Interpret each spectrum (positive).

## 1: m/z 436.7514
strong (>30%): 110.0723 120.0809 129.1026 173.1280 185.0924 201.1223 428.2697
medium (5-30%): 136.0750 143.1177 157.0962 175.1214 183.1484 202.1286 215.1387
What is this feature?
No confident formula. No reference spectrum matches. Eluted at 240 s.

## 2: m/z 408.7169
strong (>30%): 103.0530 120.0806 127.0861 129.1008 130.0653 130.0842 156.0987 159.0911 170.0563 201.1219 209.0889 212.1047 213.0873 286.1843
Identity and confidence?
Small ions: 159.0911 C10H11N2+, 130.0653 C9H8N+. No confident formula. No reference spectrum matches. Eluted at 242 s.

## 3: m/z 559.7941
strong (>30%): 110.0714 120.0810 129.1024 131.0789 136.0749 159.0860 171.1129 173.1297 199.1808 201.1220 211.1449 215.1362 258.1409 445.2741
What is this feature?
No confident formula. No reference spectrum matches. Eluted at 245 s.

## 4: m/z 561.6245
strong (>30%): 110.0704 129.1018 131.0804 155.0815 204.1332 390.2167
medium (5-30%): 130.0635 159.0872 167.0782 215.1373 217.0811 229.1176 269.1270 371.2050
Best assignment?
Small ions: 131.0804 C5H11N2O2+. No confident formula. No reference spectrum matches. Eluted at 247 s.

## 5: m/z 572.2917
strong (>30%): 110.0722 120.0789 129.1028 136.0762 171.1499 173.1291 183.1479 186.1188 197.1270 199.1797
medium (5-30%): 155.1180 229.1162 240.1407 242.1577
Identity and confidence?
Small ions: 171.1499 C9H19N2O+, 136.0762 C8H10NO+. No confident formula. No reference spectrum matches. Eluted at 247 s.

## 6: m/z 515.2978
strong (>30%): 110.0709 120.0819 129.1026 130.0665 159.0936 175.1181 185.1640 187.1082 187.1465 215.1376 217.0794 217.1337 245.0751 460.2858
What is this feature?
No confident formula. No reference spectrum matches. Eluted at 247 s.

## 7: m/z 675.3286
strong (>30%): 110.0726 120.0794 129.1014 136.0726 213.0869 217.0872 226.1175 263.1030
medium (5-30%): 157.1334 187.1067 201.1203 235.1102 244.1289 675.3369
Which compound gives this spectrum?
No confident formula. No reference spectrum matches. Eluted at 248 s.

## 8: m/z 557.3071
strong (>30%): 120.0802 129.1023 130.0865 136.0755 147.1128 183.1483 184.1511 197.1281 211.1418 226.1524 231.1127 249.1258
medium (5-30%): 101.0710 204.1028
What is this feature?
Small ions: 101.0710 C4H9N2O+. No confident formula. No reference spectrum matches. Eluted at 250 s.

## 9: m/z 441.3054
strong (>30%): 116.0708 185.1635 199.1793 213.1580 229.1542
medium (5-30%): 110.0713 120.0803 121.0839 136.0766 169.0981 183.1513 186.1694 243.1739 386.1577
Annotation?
Small ions: 136.0766 C8H10NO+, 116.0708 C5H10NO2+. No confident formula. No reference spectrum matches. Eluted at 250 s.

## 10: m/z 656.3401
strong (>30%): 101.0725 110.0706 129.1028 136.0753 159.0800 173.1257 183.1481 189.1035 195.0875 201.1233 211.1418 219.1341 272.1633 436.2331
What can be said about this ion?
Tentative composition C29H50N7O8S+. Another ion of the same compound would help confirm this. Eluted at 259 s.
Fragment ions: 110.0706 C5H8N3+; 136.0753 C8H10NO+; 159.0800 C11H11O+; 183.1481 C10H19N2O+; 195.0875 C8H11N4O2+; 201.1233 C9H17N2O3+; 211.1418 C9H17N5O+•

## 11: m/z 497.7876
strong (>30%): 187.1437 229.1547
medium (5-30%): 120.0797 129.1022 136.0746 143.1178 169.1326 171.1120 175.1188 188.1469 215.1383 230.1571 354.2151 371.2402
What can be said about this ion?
No confident formula. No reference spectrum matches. Eluted at 263 s.

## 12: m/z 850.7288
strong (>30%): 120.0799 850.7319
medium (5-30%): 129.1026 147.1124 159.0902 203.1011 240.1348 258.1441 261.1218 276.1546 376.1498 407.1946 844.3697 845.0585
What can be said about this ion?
No confident formula. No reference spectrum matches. Eluted at 264 s.

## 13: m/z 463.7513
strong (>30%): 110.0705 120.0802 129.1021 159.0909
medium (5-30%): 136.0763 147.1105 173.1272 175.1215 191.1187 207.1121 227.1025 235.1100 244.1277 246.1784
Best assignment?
Small ions: 136.0763 C8H10NO+. No confident formula. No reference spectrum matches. Eluted at 264 s.

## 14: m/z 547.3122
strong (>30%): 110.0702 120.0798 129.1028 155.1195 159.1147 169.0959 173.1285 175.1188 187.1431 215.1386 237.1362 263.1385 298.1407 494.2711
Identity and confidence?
Tentative composition C28H43N4O7+. This spectrum alone may not be enough to confirm it. Eluted at 269 s.
Fragment ions: 110.0702 C5H8N3+; 169.0959 C8H13N2O2+; 173.1285 C8H17N2O2+; 175.1188 C6H15N4O2+; 187.1431 C9H19N2O2+; 215.1386 C10H19N2O3+; 237.1362 C13H19NO3+•; 263.1385 C14H19N2O3+; 494.2711 C24H38N4O7+•

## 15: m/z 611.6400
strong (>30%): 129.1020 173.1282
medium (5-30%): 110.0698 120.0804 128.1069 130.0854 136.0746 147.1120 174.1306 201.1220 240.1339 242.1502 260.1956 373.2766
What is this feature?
Small ions: 147.1120 C6H15N2O2+. Candidate ion formulas, none certain: C39H83N2O2+ (score 0.17, explains 52%). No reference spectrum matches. Eluted at 270 s.

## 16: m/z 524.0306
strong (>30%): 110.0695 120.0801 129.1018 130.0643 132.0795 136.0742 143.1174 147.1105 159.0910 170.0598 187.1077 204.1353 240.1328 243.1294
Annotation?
Small ions: 159.0910 C10H11N2+. No confident formula. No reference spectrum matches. Eluted at 278 s.

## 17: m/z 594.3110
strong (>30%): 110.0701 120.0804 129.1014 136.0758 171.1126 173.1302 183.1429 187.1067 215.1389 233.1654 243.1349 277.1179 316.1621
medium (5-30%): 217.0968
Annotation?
Likely formula C28H43N5O9 ([M+H]+, ion C28H44N5O9+). This scan alone may not settle the call. Eluted at 281 s.
Fragment ions: 110.0701 C5H8N3+; 136.0758 C8H10NO+; 171.1126 C8H15N2O2+; 187.1067 C8H15N2O3+; 215.1389 C10H19N2O3+; 217.0968 C12H13N2O2+; 233.1654 C14H21N2O+; 243.1349 C11H19N2O4+; 277.1179 C14H17N2O4+; 316.1621 C12H22N5O5+

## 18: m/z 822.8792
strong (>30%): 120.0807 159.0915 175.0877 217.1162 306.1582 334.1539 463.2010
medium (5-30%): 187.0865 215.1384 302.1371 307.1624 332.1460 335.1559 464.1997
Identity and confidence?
No confident formula. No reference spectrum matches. Eluted at 282 s.

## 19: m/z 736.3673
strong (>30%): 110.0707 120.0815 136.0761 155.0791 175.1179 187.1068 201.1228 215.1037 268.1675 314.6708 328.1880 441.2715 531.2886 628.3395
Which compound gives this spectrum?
Small ions: 136.0761 C8H10NO+. No confident formula. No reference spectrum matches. Eluted at 289 s.

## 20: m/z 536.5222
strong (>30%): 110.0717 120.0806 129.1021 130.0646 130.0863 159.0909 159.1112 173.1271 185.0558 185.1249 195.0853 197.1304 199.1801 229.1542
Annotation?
Small ions: 130.0646 C9H8N+. No confident formula. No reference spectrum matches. Eluted at 290 s.

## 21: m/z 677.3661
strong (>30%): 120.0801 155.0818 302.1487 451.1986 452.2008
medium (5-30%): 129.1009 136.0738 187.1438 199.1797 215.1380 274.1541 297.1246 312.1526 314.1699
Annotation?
Likely formula C33H52N6O7S ([M+H]+, ion C33H53N6O7S+). This scan alone may not settle the call. Eluted at 294 s.
Fragment ions: 155.0818 C7H11N2O2+; 187.1438 C9H19N2O2+; 199.1797 C11H23N2O+; 215.1380 C10H19N2O3+; 274.1541 C15H20N3O2+

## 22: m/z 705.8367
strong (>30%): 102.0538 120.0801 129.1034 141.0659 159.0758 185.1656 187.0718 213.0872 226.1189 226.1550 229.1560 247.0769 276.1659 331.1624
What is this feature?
Small ions: 159.0758 C6H11N2O3+, 102.0538 C4H8NO2+. No confident formula. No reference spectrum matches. Eluted at 298 s.

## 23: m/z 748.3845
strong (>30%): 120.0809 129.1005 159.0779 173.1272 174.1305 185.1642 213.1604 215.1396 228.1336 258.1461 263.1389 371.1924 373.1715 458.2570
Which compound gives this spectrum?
No confident formula. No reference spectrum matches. Eluted at 300 s.

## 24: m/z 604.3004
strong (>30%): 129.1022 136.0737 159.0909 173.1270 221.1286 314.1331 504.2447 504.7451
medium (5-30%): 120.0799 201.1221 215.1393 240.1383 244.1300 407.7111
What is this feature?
Small ions: 159.0909 C10H11N2+. No confident formula. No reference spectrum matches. Eluted at 304 s.

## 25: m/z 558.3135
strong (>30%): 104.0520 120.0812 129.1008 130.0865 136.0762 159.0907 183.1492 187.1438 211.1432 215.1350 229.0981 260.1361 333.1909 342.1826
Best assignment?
Small ions: 136.0762 C8H10NO+. No confident formula. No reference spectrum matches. Eluted at 304 s.

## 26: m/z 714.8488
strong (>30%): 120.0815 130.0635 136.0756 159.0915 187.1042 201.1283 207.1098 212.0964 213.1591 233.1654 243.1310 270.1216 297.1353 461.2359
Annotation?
No confident formula. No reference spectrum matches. Eluted at 306 s.

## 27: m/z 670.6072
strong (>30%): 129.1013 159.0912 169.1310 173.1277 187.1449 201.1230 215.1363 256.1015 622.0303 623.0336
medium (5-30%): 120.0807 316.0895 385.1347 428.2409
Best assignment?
Small ions: 159.0912 C10H11N2+. No confident formula. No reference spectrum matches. Eluted at 312 s.

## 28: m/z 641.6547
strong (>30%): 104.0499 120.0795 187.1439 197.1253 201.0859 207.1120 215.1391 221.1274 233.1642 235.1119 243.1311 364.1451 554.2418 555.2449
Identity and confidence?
Small ions: 104.0499 C7H6N+. No confident formula. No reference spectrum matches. Eluted at 313 s.

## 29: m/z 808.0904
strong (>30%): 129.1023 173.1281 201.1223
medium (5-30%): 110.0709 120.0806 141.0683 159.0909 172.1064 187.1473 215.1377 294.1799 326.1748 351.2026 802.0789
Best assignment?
Small ions: 159.0909 C10H11N2+. No confident formula. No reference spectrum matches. Eluted at 323 s.

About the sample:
Organism: Mus musculus
Mass spectrometer: maXis
Preparation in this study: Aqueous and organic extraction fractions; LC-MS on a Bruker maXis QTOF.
Extract: aqueous
Title: Mouse dataset
MassIVE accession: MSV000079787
